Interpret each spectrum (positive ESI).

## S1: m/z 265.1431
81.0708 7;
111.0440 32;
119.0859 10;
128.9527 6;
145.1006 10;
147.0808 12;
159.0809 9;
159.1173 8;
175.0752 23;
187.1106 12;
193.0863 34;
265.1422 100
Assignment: C15H21O4+; most likely C15H20O4 as [M+H]+. No structure assigned. tR 175 s.
Assigned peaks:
  265.1422 = C15H21O4+ (precursor)
  193.0863 = C11H13O3+ (loss of C4H8O)
  175.0752 = C11H11O2+ (loss of C4H10O2)
  159.1173 = C12H15+
  159.0809 = C11H11O+
  147.0808 = C10H11O+
  145.1006 = C11H13+
  119.0859 = C9H11+
  111.0440 = C6H7O2+
  81.0708 = C6H9+

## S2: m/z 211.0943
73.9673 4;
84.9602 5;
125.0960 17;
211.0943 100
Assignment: Best ion formula, uncertain: C9H16NaO4+. This ion alone may not settle the call. tR 178 s.
Assigned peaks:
  211.0943 = C9H16NaO4+ (precursor)
  125.0960 = C8H13O+ (loss of CH3NaO3)

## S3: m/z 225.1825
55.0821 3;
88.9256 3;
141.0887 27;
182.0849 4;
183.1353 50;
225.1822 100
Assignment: Tentatively CCNc1nc(NCC)nc(NC(C)C)n1 (C10H20N6, [M+H]+). tR 212 s.
Candidates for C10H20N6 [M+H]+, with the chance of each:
  CCNc1nc(NCC)nc(NC(C)C)n1 0.52
  CNc1nc(NC(C)C)nc(NC(C)C)n1 0.03
  something else 0.45
Assigned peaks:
  225.1822 = C10H21N6+ (precursor)
  183.1353 = C7H15N6+ (loss of C3H6)

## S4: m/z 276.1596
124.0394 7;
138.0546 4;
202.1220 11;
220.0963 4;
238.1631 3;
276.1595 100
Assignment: C16H22NO3+; most likely C16H21NO3 as [M+H]+. No structure assigned. tR 366 s.
Assigned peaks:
  276.1595 = C16H22NO3+ (precursor)
  220.0963 = C12H14NO3+ (loss of C4H8)
  202.1220 = C13H16NO+ (loss of C3H6O2)
  138.0546 = C7H8NO2+
  124.0394 = C6H6NO2+

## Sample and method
Source given for the study: environmental samples
Instrument: Q Exactive
Study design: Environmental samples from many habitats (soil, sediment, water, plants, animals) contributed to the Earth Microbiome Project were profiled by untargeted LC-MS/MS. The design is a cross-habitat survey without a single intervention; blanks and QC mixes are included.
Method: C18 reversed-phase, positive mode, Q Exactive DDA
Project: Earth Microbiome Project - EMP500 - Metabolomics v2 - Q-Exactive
